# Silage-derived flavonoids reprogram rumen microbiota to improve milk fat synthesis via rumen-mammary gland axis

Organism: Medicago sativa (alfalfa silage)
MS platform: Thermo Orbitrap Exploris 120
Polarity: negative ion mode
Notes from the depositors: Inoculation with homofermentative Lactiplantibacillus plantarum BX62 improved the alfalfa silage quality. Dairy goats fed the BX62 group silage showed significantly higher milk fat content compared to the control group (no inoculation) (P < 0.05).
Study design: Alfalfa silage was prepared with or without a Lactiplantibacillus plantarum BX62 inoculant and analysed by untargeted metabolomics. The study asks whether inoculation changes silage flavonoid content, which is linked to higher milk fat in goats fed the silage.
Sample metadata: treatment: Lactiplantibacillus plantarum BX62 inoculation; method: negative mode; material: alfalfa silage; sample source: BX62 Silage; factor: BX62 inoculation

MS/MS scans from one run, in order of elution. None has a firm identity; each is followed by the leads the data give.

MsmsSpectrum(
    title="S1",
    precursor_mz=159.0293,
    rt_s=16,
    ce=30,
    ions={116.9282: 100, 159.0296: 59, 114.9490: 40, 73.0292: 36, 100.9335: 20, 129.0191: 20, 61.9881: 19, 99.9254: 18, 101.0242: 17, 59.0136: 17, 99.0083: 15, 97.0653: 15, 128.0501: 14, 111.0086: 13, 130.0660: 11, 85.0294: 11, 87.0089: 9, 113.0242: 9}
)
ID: Composition C6H7O5-; not identified further. The spectrum may be mixed.

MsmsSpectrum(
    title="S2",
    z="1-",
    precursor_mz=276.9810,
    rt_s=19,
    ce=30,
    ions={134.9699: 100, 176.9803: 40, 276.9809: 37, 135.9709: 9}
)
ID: Reads as inorganic or metal-containing ion. Estimated probability 0.80.

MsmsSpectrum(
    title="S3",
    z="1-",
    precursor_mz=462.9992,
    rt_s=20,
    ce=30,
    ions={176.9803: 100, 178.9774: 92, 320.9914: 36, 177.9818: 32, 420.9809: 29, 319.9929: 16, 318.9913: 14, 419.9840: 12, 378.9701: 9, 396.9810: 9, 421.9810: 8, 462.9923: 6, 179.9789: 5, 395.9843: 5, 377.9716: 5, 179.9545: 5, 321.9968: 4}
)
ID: Reads as inorganic or metal-containing ion. Estimated probability 0.80.

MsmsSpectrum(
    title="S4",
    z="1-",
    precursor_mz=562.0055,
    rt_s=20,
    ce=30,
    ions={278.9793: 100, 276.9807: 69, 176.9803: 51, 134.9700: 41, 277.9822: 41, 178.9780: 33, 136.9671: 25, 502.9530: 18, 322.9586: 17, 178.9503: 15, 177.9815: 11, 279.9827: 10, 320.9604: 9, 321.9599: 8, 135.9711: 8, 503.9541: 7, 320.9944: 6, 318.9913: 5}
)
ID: Reads as inorganic or metal-containing ion. Estimated probability 0.80.

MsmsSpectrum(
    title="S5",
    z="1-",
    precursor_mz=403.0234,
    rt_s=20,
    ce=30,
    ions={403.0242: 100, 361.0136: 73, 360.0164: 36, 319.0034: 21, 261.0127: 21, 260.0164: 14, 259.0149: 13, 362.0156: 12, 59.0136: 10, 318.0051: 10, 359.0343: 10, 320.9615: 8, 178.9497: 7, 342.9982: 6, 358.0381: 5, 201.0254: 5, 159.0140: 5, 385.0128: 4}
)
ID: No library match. Formula: undetermined. Precursor loses C2H2O to 361.0136, CO2 to 359.0343. Low-mass fragments fit 59.0136 C2H3O2-.

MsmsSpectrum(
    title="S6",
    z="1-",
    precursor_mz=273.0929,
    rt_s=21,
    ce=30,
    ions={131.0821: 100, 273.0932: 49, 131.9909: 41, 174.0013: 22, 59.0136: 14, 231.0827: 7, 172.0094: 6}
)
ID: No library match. Formula: undetermined. Low-mass fragments fit 131.0821 C5H11N2O2-, 59.0136 C2H3O2-.

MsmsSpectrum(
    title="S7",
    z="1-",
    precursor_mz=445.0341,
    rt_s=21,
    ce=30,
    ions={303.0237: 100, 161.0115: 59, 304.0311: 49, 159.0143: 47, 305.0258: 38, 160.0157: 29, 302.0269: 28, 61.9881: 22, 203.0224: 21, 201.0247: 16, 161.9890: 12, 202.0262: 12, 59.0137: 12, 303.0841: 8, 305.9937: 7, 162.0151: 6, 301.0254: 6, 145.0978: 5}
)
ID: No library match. Formula: undetermined. Low-mass fragments fit 145.0978 C6H13N2O2-, 59.0137 C2H3O2-.

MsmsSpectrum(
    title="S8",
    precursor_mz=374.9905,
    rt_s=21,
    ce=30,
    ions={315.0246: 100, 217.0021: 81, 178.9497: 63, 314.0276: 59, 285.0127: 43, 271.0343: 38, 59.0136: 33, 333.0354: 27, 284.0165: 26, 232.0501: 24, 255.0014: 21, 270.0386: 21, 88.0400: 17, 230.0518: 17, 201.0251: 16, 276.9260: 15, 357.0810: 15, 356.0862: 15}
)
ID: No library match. Formula: undetermined. Low-mass fragments fit 88.0400 C3H6NO2-, 59.0136 C2H3O2-.

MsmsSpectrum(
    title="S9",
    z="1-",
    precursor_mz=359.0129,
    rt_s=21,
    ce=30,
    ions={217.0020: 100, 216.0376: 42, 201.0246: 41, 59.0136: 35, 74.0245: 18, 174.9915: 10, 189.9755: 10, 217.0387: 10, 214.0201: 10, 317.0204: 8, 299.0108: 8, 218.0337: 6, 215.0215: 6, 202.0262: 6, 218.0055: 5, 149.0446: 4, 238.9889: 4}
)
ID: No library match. Formula: undetermined. Low-mass fragments fit 74.0245 C2H4NO2-, 59.0136 C2H3O2-.

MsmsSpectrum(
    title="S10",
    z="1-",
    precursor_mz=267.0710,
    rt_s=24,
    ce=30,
    ions={267.0712: (100, "precursor"), 114.0556: 63, 113.0240: (53, "C5H5O3-"), 89.0241: (33, "C3H5O3-"), 85.0292: (22, "C4H5O2-"), 59.0136: (21, "C2H3O2-"), 71.0136: (21, "C3H3O2-"), 75.0085: (12, "C2H3O3-"), 87.0085: (11, "C3H3O3-"), 99.0085: (8, "C4H3O3-"), 249.0606: (7, "C9H13O8- (H2O lost)"), 169.9855: 5, 95.0134: (5, "C5H3O2-"), 103.0033: (4, "C3H3O4-"), 74.0245: 4, 117.0190: (4, "C4H5O4-"), 129.0188: (3, "C5H5O4-"), 207.0503: (3, "C7H11O7- (C2H4O2 lost)")}
)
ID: Likely formula C9H16O9 ([M-H]-, ion C9H15O9-). Estimated probability 0.95.
Possible structures for C9H16O9 [M-H]- (probability): 6% O=C(O)C1OC(OCC(O)CO)C(O)C(O)C1O (in silico) | 5% O=C(O)C1OC(C(O)C(O)CO)C(O)C(O)C1O | 4% O=C(O)C1OC(OC(CO)CO)C(O)C(O)C1O (in silico) | 85% something else

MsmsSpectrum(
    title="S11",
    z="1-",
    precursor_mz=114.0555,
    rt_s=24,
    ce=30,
    ions={114.0556: (100, "precursor"), 68.0503: (1, "C4H6N- (CH2O2 lost)"), 41.9985: (1, "CNO- (C4H8O lost)")}
)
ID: Composition C5H8NO2-; not identified further. A better scan would help confirm this. Estimated probability 0.98.

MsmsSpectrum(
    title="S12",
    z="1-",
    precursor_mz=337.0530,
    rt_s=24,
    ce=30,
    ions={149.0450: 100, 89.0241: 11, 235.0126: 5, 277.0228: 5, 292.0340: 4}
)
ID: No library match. Formula: undetermined. Low-mass fragments fit 149.0450 C5H9O5-, 89.0241 C3H5O3-.

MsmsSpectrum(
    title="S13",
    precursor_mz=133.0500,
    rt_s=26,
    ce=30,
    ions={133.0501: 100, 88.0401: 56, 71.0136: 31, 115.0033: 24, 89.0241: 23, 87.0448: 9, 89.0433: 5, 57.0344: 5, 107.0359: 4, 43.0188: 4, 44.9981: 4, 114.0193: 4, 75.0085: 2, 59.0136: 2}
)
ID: Composition C5H9O4-; not identified further.

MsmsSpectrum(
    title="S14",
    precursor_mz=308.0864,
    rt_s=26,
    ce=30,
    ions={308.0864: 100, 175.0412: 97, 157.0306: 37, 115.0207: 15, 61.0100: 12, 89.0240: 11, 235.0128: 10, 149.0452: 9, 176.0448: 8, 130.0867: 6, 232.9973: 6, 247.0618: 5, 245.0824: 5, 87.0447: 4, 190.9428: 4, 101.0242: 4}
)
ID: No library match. Formula: undetermined. Low-mass fragments fit 149.0452 C5H9O5-, 130.0867 C6H12NO2-, 89.0240 C3H5O3-.

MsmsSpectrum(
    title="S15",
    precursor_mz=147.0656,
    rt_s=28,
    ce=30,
    ions={147.0657: (100, "precursor"), 87.0084: (72, "C3H3O3- (C3H8O lost)"), 85.0292: (65, "C4H5O2- (C2H6O2 lost)"), 129.0189: 49, 59.0136: (42, "C2H3O2- (C4H8O2 lost)"), 103.0397: (29, "C4H7O3- (C2H4O lost)"), 57.0344: (27, "C3H5O- (C3H6O3 lost)"), 101.0605: (24, "C5H9O2- (CH2O2 lost)"), 102.0557: 18, 101.0240: (11, "C4H5O3- (C2H6O lost)"), 46.9960: 11, 128.0349: 9, 71.0500: (7, "C4H7O- (C2H4O3 lost)"), 129.0550: (6, "C6H9O3- (H2O lost)"), 74.0245: 5, 44.9981: (4, "CHO2-"), 116.0350: 4, 89.0241: (3, "C3H5O3- (C3H6O lost)")}
)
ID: Composition C6H11O4-; not identified further. A better scan would help confirm this. Estimated probability 0.98. The spectrum may be mixed.

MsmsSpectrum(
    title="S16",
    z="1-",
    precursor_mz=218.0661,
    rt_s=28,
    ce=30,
    ions={157.0764: 100, 128.0349: (36, "C5H6NO3- (C3H6O3 lost)"), 89.0241: (28, "C3H5O3-"), 218.0662: (25, "precursor"), 174.0764: (16, "C7H12NO4- (CO2 lost)"), 88.0401: (13, "C3H6NO2-"), 74.0244: (12, "C2H4NO2-"), 156.0297: (12, "C6H6NO4- (C2H6O2 lost)"), 200.0554: (11, "C8H10NO5- (H2O lost)"), 112.0400: (10, "C5H6NO2-"), 118.0508: (9, "C4H8NO3-"), 146.0458: (9, "C5H8NO4- (C3H4O2 lost)"), 173.0933: 8, 102.0557: (8, "C4H8NO2-"), 85.0292: (8, "C4H5O2-"), 97.0291: (7, "C5H5O2-"), 187.1079: 7, 160.0610: (6, "C6H10NO4- (C2H2O2 lost)")}
)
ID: Composition C8H12NO6-; not identified further. Estimated probability 0.99.

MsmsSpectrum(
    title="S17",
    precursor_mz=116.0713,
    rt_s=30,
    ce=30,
    ions={73.0292: (100, "C3H5O2- (C2H5N lost)"), 99.0084: 12, 116.0713: (9, "precursor")}
)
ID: Likely formula C5H11NO2 ([M-H]-, ion C5H10NO2-). Likely class: Carboxylic acids and derivatives. Estimated probability 0.97.
Possible structures for C5H11NO2 [M-H]- (probability): 46% 3-amino-2-methylbutanoic acid, CC(N)C(C)C(=O)O | 4% 2-methyl-3-(methylamino)propanoic acid, CNCC(C)C(=O)O | 50% something else

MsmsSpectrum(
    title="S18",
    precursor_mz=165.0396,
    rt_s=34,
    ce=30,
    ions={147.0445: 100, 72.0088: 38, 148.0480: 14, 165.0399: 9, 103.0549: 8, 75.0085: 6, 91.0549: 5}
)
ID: Composition C5H9O6-; not identified further. Some main peaks are unassigned, so the spectrum may be mixed. The spectrum may be mixed.

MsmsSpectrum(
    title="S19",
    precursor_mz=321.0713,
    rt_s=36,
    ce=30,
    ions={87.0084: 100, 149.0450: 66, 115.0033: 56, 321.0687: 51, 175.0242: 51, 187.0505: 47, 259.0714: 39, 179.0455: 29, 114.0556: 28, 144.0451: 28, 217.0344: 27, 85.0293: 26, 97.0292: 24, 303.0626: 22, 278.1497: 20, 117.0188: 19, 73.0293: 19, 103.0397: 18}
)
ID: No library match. Tentative formulas, best first: C14H13N2O7- 0.96. The first would be C14H14N2O7 as [M-H]-. If C14H13N2O7-: peaks explained: 259.0714 C13H11N2O4-, 217.0344 C8H9O7-, 187.0505 C10H7N2O2-, 179.0455 C8H7N2O3-, 175.0242 C6H7O6-, 144.0451 C9H6NO-, 117.0188 C4H5O4-, 115.0033 C4H3O4-, 114.0556 C5H8NO2-, 103.0397 C4H7O3-, 97.0292 C5H5O2-, 87.0084 C3H3O3-, 85.0293 C4H5O2-, 73.0293 C3H5O2-. The spectrum may be mixed.

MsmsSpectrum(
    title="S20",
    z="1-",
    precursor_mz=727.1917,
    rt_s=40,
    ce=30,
    ions={87.0085: (100, "C3H3O3-"), 175.0241: (90, "C6H7O6-"), 727.1912: (78, "precursor"), 217.0345: (51, "C8H9O7-"), 199.0240: (49, "C8H7O6-"), 85.0293: (45, "C4H5O2-"), 709.1799: (45, "C28H37O21- (H2O lost)"), 127.0397: (27, "C6H7O3-"), 303.0708: (26, "C12H15O9-"), 113.0241: (25, "C5H5O3-"), 139.0032: 23, 97.0292: (20, "C5H5O2-"), 387.0912: (19, "C16H19O11-"), 157.0135: (19, "C6H5O5-"), 95.0136: (18, "C5H3O2-"), 623.1444: (17, "C24H31O19-"), 103.0398: (15, "C4H7O3-"), 115.0033: (15, "C4H3O4-")}
)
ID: Likely formula C28H40O22 ([M-H]-, ion C28H39O22-). Estimated probability 0.74.

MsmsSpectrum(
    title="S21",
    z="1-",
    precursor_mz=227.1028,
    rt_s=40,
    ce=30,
    ions={183.1131: (100, "C9H15N2O2- (CO2 lost)"), 227.1027: (97, "precursor"), 82.0296: (12, "C4H4NO-"), 114.0556: (12, "C5H8NO2-"), 127.0873: (11, "C6H11N2O-"), 112.0401: (7, "C5H6NO2-"), 184.1164: 6, 82.0659: (6, "C5H8N-"), 116.0714: (5, "C5H10NO2-")}
)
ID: Tentatively Pyroglutamylvaline, CC(C)C(NC(=O)C1CCC(=O)N1)C(=O)O or a related isomer (C10H16N2O4, [M-H]-). Likely class: Carboxylic acids and derivatives. Estimated probability 0.54.
Possible structures for C10H16N2O4 [M-H]- (probability): 19% Pyroglutamylvaline, CC(C)C(NC(=O)C1CCC(=O)N1)C(=O)O | 4% 2-[(5-oxopyrrolidine-2-carbonyl)amino]pentanoic acid, CCCC(NC(=O)C1CCC(=O)N1)C(=O)O | 77% something else

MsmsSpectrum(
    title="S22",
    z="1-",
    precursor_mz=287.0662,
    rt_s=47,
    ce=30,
    ions={287.0664: (100, "precursor"), 215.0453: (81, "C11H7N2O3- (C3H4O2 lost)"), 243.0763: (30, "C13H11N2O3- (CO2 lost)"), 183.0556: (14, "C11H7N2O-"), 89.0241: (12, "C3H5O3-"), 132.0296: (9, "C4H6NO4-"), 173.0350: (7, "C9H5N2O2-"), 99.0084: (6, "C4H3O3-"), 132.0447: (6, "C8H6NO-"), 201.0658: (6, "C11H9N2O2- (C3H2O3 lost)"), 199.0868: (6, "C12H11N2O- (C2O4 lost)"), 216.0485: 6, 129.1028: 5, 110.0244: (4, "C5H4NO2-"), 116.0715: 4, 130.0868: 4, 88.0401: 4, 269.1151: 4}
)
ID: Likely formula C14H12N2O5 ([M-H]-, ion C14H11N2O5-). Estimated probability 0.87.

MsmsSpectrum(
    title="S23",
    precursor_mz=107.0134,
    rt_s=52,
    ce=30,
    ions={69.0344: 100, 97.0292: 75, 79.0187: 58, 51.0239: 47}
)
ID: Likely formula C6H4O2 ([M-H]-, ion C6H3O2-). Some main peaks are unassigned, so the spectrum may be mixed.

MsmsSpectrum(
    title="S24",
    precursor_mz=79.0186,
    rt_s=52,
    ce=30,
    ions={51.0239: (100, "C4H3- (CO lost)"), 69.0344: 39, 79.0187: (17, "precursor")}
)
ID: Likely formula C5H4O ([M-H]-, ion C5H3O-). Estimated probability 0.87.

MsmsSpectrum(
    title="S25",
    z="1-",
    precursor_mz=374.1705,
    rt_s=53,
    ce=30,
    ions={374.1706: (100, "precursor"), 259.1077: (61, "C14H15N2O3-"), 153.0664: (52, "C7H9N2O2-"), 114.0556: (46, "C5H8NO2-"), 119.0499: (13, "C8H7O-"), 149.0449: (13, "C5H9O5-"), 330.1812: (10, "C18H24N3O3- (CO2 lost)"), 152.0586: (10, "C7H8N2O2-•"), 211.1081: (7, "C10H15N2O3-"), 224.1396: (6, "C11H18N3O2-"), 107.0499: (6, "C7H7O-"), 260.1109: 6, 96.9598: 5, 85.0291: (3, "C4H5O2-"), 132.0304: (3, "C4H6NO4-"), 89.0239: (3, "C3H5O3-"), 153.0190: (2, "C7H5O4-")}
)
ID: Tentatively Tyr-Pro-Pro, NC(Cc1ccc(O)cc1)C(=O)N1CCCC1C(=O)N1CCCC1C(=O)O or a related isomer (C19H25N3O5, [M-H]-). Likely class: Polypeptides. Estimated probability 0.53.
Possible structures for C19H25N3O5 [M-H]- (probability): 43% Tyr-Pro-Pro, NC(Cc1ccc(O)cc1)C(=O)N1CCCC1C(=O)N1CCCC1C(=O)O | 57% something else
